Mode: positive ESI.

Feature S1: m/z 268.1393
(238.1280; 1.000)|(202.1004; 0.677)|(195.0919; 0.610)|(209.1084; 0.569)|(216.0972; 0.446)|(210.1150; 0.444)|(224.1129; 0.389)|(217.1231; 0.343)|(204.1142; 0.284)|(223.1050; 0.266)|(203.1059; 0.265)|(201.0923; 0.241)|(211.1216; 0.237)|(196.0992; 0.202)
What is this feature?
Mass differences fit CH2O to 238.1280. It comes off at 8.1 min.

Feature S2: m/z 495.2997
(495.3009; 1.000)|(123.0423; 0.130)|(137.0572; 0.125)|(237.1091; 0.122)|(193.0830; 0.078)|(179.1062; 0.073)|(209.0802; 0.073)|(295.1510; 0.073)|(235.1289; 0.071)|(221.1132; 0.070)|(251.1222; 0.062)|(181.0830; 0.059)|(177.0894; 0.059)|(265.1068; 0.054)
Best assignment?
No confident match or formula. It comes off at 9.0 min.

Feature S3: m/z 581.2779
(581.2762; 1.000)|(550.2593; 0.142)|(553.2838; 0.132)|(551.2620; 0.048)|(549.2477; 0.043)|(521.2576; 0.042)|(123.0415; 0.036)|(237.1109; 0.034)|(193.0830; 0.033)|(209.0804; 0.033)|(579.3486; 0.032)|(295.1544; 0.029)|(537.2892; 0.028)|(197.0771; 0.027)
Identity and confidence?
Mass differences fit CO to 553.2838, CO2 to 537.2892, C2H4O2 to 521.2576. It comes off at 8.3 min.

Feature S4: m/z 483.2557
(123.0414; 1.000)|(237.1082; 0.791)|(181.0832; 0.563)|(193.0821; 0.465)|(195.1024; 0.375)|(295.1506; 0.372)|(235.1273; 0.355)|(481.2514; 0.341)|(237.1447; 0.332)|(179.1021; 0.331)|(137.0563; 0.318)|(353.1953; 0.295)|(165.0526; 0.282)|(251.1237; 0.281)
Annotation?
Tentative composition C23H40NaO9+. This scan alone may not settle the call. (p = 0.68). It comes off at 9.2 min.
Peak assignments: 165.0526 C7H10NaO3+; 237.1447 C12H22NaO3+

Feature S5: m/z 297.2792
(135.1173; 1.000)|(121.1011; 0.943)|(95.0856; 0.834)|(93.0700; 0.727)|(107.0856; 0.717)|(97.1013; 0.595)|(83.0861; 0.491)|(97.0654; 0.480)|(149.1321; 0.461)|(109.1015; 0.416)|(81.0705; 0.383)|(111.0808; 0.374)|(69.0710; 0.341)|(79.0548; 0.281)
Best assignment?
Ion C19H37O2+, likely [M+H]+ of C19H36O2; structure open. Class: Fatty Acyls. (p = 0.82). It comes off at 7.9 min.
Peak assignments: 79.0548 C6H7+; 81.0705 C6H9+; 83.0861 C6H11+; 93.0700 C7H9+; 95.0856 C7H11+; 97.0654 C6H9O+; 97.1013 C7H13+; 107.0856 C8H11+ loss of C11H26O2; 109.1015 C8H13+ loss of C11H24O2; 111.0808 C7H11O+ loss of C12H26O; 121.1011 C9H13+ loss of C10H24O2; 135.1173 C10H15+ loss of C9H22O2; 149.1321 C11H17+ loss of C8H20O2

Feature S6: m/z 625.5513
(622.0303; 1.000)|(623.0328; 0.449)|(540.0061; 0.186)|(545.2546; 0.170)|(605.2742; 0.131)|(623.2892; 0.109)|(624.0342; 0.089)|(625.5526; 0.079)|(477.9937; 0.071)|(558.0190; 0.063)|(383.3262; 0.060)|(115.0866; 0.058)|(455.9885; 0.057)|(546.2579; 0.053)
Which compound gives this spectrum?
Composition C37H73N2O5+; not identified further. Some main peaks are unassigned, so the spectrum may be mixed. It comes off at 8.5 min.

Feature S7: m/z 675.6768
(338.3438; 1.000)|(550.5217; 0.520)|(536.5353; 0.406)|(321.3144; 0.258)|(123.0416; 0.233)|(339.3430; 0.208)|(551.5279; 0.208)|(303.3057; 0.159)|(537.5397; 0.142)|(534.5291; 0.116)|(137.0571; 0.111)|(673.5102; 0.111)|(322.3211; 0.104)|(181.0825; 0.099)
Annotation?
Tentative composition C44H87N2O2+. This scan alone may not settle the call. It comes off at 9.1 min.

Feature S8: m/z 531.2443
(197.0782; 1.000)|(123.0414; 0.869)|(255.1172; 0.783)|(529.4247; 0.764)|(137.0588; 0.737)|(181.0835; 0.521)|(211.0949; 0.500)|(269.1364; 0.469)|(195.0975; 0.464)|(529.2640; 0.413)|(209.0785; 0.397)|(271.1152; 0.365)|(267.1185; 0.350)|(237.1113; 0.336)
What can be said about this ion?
Tentative composition C25H39O12+. This scan alone may not settle the call. Some main peaks are unassigned, so the spectrum may be mixed. It comes off at 8.8 min.

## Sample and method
Source: Ceratotherium simum simum
Mass spectrometer: maXis
Preparation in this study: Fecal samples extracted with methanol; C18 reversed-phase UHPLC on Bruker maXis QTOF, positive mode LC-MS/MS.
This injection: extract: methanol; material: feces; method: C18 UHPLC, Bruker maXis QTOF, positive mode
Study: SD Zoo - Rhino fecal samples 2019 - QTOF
